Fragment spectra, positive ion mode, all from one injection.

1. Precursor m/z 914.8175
101.9167 15
202.0777 100 C16H10+•
392.9860 24
398.4274 21
492.7746 16
567.9715 18
582.4734 20 C34H64NO6+
820.4060 16
Interpretation: Best ion formula, uncertain: C58H108NO6+. It comes off at 11.7 min. Energy setting: 23.

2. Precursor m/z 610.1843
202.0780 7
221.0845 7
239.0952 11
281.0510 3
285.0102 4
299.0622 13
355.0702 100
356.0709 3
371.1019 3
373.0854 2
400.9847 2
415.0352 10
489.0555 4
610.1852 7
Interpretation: Likely siloxane background ion. It comes off at 11.8 min. Energy setting: 23.

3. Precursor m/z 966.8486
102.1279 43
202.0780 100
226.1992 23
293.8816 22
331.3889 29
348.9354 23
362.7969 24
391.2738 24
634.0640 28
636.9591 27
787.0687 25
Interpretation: Best ion formula, uncertain: C62H112NO6+. Much of the strong signal is not assigned to this ion. It comes off at 11.6 min. Energy setting: 23.

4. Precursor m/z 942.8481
102.1278 51
172.0230 15 C6H6NO5+
202.0775 100 C16H10+•
251.1637 20 C15H23O3+
287.2283 17
427.6826 18
Interpretation: Best ion formula, uncertain: C60H112NO6+. It comes off at 11.7 min. Energy setting: 23.

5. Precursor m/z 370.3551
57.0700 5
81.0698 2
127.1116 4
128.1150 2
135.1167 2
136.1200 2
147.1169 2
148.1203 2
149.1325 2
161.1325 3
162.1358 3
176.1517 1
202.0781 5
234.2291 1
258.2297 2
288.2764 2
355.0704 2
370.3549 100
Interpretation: The ion is C27H45+. The selected precursor is its M+1 isotope peak. It comes off at 11.8 min. Energy setting: 23.

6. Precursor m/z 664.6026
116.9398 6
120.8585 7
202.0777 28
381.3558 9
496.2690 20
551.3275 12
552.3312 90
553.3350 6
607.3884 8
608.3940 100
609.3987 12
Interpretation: Best ion formula, uncertain: C45H78NO2+. This ion alone may not settle the call. Much of the strong signal is not assigned to this ion. It comes off at 11.7 min. Energy setting: 23.

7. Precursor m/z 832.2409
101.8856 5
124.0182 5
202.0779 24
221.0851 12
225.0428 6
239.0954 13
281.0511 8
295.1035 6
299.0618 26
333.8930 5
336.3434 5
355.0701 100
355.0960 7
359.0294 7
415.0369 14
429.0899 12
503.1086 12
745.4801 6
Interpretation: Likely siloxane background ion. It comes off at 11.6 min. Energy setting: 23.

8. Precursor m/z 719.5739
202.0776 1
351.2295 15 C22H32NaO2+
719.5733 100 C49H76NaO2+ (precursor)
Interpretation: Tentatively the lipid CE 22:6 (C49H76O2, [M+Na]+). This ion alone may not settle the call. It comes off at 11.8 min. Energy setting: 23.

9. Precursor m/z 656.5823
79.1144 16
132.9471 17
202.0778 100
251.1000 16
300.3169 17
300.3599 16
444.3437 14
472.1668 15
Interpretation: Best ion formula, uncertain: C39H78NO6+. A better scan would help confirm this. It comes off at 11.6 min. Energy setting: 23.

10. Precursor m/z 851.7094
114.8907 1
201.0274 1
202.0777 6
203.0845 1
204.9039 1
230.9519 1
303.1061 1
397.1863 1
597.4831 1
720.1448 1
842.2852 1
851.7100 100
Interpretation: The ion is C53H96NaO6+. A better scan would help confirm this. It comes off at 11.6 min. Energy setting: 23.

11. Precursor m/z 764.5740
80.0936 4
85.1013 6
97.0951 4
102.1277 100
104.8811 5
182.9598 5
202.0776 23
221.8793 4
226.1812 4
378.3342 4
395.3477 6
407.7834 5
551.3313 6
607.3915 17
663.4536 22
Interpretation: Not annotated. It comes off at 11.7 min. Energy setting: 23.

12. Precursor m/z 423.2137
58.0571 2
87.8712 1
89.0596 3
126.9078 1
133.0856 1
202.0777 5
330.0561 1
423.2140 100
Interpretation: No annotation. It comes off at 11.7 min. Energy setting: 23.

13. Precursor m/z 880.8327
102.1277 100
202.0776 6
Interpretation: Best ion formula, uncertain: C55H110NO6+. It comes off at 11.7 min. Energy setting: 23.

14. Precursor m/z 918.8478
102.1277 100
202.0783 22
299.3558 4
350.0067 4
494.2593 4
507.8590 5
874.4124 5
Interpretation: Best ion formula, uncertain: C58H112NO6+. Class: Glycerolipids. It comes off at 11.7 min. Energy setting: 23.

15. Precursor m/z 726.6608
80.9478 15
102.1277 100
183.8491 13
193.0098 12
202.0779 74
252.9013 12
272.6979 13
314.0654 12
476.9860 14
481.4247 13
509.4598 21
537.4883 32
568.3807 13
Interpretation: The ion is C44H88NO6+. It comes off at 11.7 min. Energy setting: 23.

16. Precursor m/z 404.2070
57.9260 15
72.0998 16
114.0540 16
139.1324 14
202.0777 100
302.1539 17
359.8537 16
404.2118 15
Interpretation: Ranked ion formulas (unconfirmed): C22H30NO6+, score 0.24. It comes off at 11.7 min. Energy setting: 23.

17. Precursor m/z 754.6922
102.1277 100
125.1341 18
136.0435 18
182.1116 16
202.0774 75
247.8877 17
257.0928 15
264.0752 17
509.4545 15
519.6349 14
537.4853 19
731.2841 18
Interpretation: Best ion formula, uncertain: C46H92NO6+. It comes off at 11.7 min. Energy setting: 23.

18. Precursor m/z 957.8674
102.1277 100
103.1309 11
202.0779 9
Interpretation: The ion is C61H114NO6+. Class: Glycerolipids. The selected precursor is its M+1 isotope peak. It comes off at 11.7 min. Energy setting: 23.

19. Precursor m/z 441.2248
60.0893 1
115.9268 1
192.0543 1 C12H9NaO+•
201.0991 1
202.0777 4 C16H10+•
374.3926 1
397.3427 1
441.2246 100 C24H34NaO6+ (precursor)
Interpretation: Best ion formula, uncertain: C24H34NaO6+. This ion alone may not settle the call. It comes off at 11.6 min. Energy setting: 23.

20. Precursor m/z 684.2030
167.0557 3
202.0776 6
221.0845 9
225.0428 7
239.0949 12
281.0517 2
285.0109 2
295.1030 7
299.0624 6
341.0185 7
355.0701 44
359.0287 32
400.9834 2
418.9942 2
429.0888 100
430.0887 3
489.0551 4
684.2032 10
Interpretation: Likely siloxane background ion. It comes off at 11.8 min. Energy setting: 23.

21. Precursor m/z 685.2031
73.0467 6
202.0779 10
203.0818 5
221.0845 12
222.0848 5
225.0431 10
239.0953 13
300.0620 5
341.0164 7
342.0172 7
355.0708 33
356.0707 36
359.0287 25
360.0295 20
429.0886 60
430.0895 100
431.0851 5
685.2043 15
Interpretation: Likely siloxane background ion. It comes off at 11.8 min. Energy setting: 23.

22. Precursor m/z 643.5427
187.0139 1
202.0780 5
275.1979 22 C16H28NaO2+
392.9154 1
426.3659 2
453.3939 1
454.3967 3
482.4290 2
559.5828 1
643.5417 100 C43H72NaO2+ (precursor)
Interpretation: Likely the lipid CE 16:2 (C43H72O2, [M+Na]+). A better scan would help confirm this. It comes off at 11.7 min. Energy setting: 23.

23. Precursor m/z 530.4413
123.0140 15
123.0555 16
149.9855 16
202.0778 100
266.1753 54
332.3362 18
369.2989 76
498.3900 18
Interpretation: Best ion formula, uncertain: C30H60NO6+. It comes off at 11.7 min. Energy setting: 23.

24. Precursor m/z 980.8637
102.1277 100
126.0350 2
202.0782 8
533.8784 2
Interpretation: Best ion formula, uncertain: C63H114NO6+. It comes off at 11.7 min. Energy setting: 23.

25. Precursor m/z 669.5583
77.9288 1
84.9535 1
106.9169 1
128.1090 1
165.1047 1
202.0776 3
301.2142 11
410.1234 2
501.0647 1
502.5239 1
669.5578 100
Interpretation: The ion is C45H74NaO2+. A better scan would help confirm this. It comes off at 11.7 min. Energy setting: 23.

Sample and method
Sample origin: Homo sapiens
Acquired on: Thermo Orbitrap Exploris 240
Strain: HFF-hTERT fibroblasts
Material: cultured fibroblast cells
Time: 48 hours post infection
Treatment: HCMV infection (TB40/E-GFP)
Sample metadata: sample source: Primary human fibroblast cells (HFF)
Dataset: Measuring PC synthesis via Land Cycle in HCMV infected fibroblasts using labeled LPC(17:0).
